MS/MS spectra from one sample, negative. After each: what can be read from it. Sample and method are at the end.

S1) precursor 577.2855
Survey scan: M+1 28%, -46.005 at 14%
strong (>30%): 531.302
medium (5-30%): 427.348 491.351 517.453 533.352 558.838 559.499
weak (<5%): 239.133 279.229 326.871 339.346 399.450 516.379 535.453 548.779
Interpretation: Ion formula probably C27H45O13-. A better scan would help confirm this. Much of the strong signal is not assigned to this ion. Retention 54.2 min. CE 35.

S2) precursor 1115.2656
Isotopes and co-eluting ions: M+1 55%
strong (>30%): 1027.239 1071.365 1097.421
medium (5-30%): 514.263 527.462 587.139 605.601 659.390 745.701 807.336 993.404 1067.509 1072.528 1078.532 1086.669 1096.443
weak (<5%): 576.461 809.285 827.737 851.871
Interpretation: Ion formula probably C54H51O26-. Another ion of the same compound would help confirm this. Much of the strong signal is not assigned to this ion. Retention 57.3 min. CE 35.

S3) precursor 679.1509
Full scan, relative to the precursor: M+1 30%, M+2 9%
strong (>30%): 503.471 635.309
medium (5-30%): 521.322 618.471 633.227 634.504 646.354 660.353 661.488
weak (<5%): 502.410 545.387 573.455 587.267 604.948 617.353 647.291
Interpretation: Ion formula probably C30H31O18-. Much of the strong signal is not assigned to this ion. Retention 54.9 min. CE 35.

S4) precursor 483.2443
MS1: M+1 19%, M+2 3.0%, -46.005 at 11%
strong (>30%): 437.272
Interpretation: Ion formula probably C21H39O12-. Another ion of the same compound would help confirm this. Much of the strong signal is not assigned to this ion. Retention 54.1 min. CE 35.

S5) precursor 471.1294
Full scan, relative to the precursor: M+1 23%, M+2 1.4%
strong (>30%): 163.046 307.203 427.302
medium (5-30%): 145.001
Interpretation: The ion is C24H23O10-. A better scan would help confirm this. Much of the strong signal is not assigned to this ion. Retention 55.4 min. CE 35.

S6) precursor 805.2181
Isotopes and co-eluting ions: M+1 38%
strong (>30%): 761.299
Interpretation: Ion formula probably C37H41O20-. A better scan would help confirm this. Much of the strong signal is not assigned to this ion. Retention 54.4 min. CE 35.

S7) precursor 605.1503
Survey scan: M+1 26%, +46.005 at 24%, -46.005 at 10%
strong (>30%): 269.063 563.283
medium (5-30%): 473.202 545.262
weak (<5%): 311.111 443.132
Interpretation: The ion is C28H29O15-. A better scan would help confirm this. Much of the strong signal is not assigned to this ion. Retention 54.1 min. CE 35.

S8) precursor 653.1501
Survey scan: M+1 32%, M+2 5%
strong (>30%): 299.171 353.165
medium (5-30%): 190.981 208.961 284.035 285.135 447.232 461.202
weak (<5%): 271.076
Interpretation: Unknown. Retention 53.8 min. CE 35.

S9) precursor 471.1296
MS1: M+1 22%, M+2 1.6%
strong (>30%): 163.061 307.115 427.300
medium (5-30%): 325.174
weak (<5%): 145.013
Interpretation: The ion is C24H23O10-. A better scan would help confirm this. Retention 56.0 min. CE 35.

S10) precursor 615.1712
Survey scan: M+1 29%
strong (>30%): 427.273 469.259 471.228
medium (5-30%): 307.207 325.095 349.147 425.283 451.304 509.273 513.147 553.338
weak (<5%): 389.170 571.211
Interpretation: The ion is C30H31O14-. A better scan would help confirm this. Much of the strong signal is not assigned to this ion. Retention 56.1 min. CE 35.

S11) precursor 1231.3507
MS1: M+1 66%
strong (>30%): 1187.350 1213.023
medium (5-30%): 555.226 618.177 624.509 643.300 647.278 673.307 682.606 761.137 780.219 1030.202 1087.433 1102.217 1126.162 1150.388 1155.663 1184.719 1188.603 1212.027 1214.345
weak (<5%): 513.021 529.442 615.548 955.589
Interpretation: Ion formula probably C60H63O28-. Another ion of the same compound would help confirm this. Retention 55.8 min. CE 35.

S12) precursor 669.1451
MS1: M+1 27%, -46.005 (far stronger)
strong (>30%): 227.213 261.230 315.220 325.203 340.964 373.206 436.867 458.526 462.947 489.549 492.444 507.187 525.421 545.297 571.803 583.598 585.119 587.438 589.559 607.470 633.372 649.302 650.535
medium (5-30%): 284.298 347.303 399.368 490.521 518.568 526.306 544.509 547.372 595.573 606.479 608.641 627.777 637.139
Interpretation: Ion formula probably C32H29O16-. Much of the strong signal is not assigned to this ion. Retention 54.4 min. CE 35.

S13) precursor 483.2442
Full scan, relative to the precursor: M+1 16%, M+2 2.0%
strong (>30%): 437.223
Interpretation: Ion formula probably C21H39O12-. Another ion of the same compound would help confirm this. Much of the strong signal is not assigned to this ion. Retention 54.1 min. CE 35.

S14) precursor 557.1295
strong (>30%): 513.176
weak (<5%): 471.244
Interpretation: Ion formula probably C27H25O13-. A better scan would help confirm this. Much of the strong signal is not assigned to this ion. Retention 56.7 min. CE 35.

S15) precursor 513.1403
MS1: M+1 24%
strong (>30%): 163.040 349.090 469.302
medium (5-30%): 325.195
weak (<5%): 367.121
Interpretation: The ion is C26H25O11-. A better scan would help confirm this. Retention 56.2 min. CE 35.

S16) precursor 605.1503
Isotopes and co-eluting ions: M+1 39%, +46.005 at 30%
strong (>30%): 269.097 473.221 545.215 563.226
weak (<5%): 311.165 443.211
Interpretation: The ion is C28H29O15-. A better scan would help confirm this. Much of the strong signal is not assigned to this ion. Retention 54.8 min. CE 35.

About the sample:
Listed for the study as a whole: Petroselinum crispum, blank sample
Instrument: LTQ-FT (Thermo Fisher Scientific)
This injection: cultivar: Paramount; organism: Petroselinum crispum; treatment: cultivation shelf grown, 34S labeled; tissue: shoot
Project: LC-MS analysis of parsley
